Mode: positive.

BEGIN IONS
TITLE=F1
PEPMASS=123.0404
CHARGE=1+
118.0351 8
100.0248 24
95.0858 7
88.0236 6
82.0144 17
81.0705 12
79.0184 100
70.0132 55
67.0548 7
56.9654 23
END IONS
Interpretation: Reads as magnesium adduct ion (MgC4H7N2O+). Confidence 0.75. tR 541 s.

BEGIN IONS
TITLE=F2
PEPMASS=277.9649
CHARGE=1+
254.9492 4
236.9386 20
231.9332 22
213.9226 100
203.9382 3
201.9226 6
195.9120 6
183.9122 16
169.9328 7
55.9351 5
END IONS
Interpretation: Reads as inorganic or metal-containing ion. Confidence 0.80. tR 541 s.

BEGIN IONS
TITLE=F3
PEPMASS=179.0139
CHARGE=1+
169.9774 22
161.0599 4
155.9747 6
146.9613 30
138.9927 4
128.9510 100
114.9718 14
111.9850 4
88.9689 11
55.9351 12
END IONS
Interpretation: Reads as inorganic or metal-containing ion. Confidence 0.80. tR 540 s.

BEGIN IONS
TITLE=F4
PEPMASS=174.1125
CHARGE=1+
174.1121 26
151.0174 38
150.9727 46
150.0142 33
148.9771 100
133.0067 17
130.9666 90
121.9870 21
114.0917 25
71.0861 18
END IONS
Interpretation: The ion is C8H16NO3+. Some main peaks are unassigned, so the spectrum may be mixed. tR 536 s.

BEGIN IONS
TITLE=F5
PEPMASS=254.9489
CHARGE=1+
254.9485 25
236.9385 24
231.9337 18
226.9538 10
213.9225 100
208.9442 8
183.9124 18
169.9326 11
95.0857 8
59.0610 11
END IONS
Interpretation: Reads as inorganic or metal-containing ion. Confidence 0.80. tR 543 s.

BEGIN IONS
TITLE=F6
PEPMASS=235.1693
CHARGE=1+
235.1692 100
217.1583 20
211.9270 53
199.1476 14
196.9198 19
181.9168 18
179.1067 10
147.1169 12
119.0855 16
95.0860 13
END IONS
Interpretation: Likely formula C15H22O2 ([M+H]+, ion C15H23O2+). tR 540 s.

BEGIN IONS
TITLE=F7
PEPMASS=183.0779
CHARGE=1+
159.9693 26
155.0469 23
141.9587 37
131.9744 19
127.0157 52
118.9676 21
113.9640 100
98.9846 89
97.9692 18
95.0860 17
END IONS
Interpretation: Ion formula probably C6H16O4P+. Some main peaks are unassigned, so the spectrum may be mixed. tR 538 s.

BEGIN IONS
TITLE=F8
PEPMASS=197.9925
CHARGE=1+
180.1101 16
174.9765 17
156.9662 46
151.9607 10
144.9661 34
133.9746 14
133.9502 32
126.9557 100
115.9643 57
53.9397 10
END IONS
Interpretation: Reads as inorganic or metal-containing ion. Confidence 0.80. tR 542 s.

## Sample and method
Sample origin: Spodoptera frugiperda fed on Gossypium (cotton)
MS platform: Q Exactive
Preparation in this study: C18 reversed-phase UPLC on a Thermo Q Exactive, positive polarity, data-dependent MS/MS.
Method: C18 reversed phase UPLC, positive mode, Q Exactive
Material: larval faeces
Project: Massive Cotton pos gutcontent faeces
